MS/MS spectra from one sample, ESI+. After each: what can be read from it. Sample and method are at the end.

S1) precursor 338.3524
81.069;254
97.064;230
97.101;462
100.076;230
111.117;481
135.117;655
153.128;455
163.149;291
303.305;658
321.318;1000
By mass alone: 111.117 C8H15+, 97.101 C7H13+. Retention time: 790 s.

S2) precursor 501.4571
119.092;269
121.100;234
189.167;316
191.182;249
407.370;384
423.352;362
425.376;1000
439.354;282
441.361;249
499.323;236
Unknown. Retention time: 793 s.

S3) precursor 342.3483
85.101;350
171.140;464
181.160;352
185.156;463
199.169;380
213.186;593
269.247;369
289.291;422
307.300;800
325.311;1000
By mass alone: 85.101 C6H13+. Retention time: 786 s.

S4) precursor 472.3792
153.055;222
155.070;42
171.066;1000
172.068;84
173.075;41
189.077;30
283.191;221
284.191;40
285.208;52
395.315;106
The ion is C30H50NO3+. A better scan would help confirm this. (p = 0.91). Retention time: 793 s.
Peaks:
- 155.070: C8H11O3+
- 153.055: C8H9O3+

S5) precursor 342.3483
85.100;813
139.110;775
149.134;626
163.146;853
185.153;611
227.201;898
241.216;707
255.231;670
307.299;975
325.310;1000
By mass alone: 85.100 C6H13+. Retention time: 787 s.

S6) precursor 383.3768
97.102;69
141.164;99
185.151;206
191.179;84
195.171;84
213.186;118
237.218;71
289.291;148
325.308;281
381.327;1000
By mass alone: 141.164 C10H21+, 97.102 C7H13+. Retention time: 786 s.

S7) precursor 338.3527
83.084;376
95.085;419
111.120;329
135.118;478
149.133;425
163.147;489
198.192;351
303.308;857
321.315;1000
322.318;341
By mass alone: 135.118 C10H15+, 83.084 C6H11+. Retention time: 788 s.

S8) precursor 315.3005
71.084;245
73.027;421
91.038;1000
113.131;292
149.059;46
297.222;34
By mass alone: 113.131 C8H17+, 91.038 C3H7O3+, 73.027 C3H5O2+, 71.084 C5H11+. Retention time: 781 s.

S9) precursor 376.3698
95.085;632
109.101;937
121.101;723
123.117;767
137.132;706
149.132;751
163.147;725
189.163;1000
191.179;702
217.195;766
Candidate ion formulas, none certain: C24H46N3+ (92% of fragment height). Retention time: 782 s.

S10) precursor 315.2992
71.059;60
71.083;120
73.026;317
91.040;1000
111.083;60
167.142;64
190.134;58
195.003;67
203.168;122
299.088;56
By mass alone: 73.026 C3H5O2+, 71.059 C3H7N2+. Candidate ion formulas, none certain: C18H39N2O2+ (38% of fragment height). Retention time: 783 s.

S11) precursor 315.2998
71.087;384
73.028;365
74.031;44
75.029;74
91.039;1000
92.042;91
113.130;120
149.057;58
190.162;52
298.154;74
By mass alone: 73.028 C3H5O2+, 71.087 C5H11+. Retention time: 783 s.

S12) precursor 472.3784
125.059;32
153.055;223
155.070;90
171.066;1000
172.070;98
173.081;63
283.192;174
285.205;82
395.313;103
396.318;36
The ion is C30H50NO3+. A better scan would help confirm this. (p = 0.93). Retention time: 792 s.
Peaks:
- 155.070: C8H11O3+
- 153.055: C8H9O3+

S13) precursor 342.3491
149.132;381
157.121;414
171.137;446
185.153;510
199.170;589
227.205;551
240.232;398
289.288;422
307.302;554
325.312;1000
No confident match or formula. Retention time: 785 s.

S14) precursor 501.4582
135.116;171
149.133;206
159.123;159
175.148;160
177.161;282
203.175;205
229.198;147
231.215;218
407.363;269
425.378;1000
By mass alone: 149.133 C11H17+. Retention time: 791 s.

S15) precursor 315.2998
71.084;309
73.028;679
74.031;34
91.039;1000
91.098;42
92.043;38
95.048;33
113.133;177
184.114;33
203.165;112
By mass alone: 113.133 C8H17+, 73.028 C3H5O2+, 71.084 C5H11+. Retention time: 782 s.

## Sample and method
Source given for the study: eudicotyledons
MS platform: Maxis II q-TOF
Preparation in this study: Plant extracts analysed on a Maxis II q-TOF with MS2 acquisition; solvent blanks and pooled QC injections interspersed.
Dataset: Various plant parts
